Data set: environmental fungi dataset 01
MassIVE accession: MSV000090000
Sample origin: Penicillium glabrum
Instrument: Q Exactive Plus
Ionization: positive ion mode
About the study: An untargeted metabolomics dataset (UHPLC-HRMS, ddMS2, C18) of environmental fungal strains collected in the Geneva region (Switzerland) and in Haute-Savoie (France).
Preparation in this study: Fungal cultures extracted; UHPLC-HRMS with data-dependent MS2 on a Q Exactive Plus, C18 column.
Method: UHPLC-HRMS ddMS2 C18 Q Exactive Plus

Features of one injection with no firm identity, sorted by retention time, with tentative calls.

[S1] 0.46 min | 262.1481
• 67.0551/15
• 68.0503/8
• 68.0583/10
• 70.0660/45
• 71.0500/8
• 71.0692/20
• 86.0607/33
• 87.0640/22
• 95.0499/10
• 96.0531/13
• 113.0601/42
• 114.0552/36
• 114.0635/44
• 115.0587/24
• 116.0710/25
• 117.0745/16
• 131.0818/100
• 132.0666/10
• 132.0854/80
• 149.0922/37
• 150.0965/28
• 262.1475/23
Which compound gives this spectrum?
Tentatively Leu-Glu, CC(C)CC(N)C(=O)NC(CCC(=O)O)C(=O)O or a related isomer (C11H20N2O5, [M+H]+). What was isolated is the M+1 isotope of that ion. Confidence 0.55.

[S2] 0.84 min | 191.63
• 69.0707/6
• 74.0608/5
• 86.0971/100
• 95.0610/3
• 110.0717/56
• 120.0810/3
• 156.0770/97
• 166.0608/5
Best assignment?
Not annotated.

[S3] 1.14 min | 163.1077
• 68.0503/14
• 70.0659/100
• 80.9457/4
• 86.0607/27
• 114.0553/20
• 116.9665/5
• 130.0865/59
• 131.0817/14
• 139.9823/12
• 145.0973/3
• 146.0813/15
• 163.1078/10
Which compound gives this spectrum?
Small ions: 146.0813 C6H12NO3+, 131.0817 C5H11N2O2+, 130.0865 C6H12NO2+.

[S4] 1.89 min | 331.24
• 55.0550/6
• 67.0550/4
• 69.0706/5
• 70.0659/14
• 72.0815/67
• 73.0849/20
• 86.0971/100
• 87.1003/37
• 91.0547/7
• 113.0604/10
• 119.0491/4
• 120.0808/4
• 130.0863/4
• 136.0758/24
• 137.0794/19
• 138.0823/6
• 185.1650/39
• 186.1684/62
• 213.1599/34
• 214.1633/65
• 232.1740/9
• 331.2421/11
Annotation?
Small ions: 136.0758 C8H10NO+, 113.0604 C6H9O2+, 91.0547 C7H7+. Often a marker: 136.0758 (tyrosine immonium); isomers are possible.

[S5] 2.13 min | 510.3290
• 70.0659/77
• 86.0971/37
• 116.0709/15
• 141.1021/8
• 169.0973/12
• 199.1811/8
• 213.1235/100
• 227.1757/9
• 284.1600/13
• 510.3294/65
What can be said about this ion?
Small ions: 169.0973 C8H13N2O2+, 141.1021 C7H13N2O+, 116.0709 C5H10NO2+, 86.0971 C5H12N+. Often a marker: 86.0971 (leucine or isoleucine immonium); isomers are possible.

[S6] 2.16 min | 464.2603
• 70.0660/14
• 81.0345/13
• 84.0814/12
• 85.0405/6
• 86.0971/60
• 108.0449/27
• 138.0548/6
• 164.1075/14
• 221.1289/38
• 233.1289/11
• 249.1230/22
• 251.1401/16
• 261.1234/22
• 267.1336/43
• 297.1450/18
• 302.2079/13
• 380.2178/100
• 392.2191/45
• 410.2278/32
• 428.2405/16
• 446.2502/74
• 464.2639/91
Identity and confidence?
Small ions: 164.1075 C10H14NO+, 138.0548 C7H8NO2+, 108.0449 C6H6NO+.

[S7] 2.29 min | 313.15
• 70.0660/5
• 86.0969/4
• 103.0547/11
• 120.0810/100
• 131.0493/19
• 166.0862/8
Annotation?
Small ions: 120.0810 C8H10N+, 103.0547 C8H7+. Often a marker: 120.0810 (phenylalanine immonium); isomers are possible.

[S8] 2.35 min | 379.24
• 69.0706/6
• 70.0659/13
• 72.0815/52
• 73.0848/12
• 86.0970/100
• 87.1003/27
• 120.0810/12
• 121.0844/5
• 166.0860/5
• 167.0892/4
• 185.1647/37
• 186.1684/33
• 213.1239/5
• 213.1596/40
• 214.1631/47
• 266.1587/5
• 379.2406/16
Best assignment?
Small ions: 120.0810 C8H10N+, 86.0970 C5H12N+. Often a marker: 86.0970 (leucine or isoleucine immonium); isomers are possible.
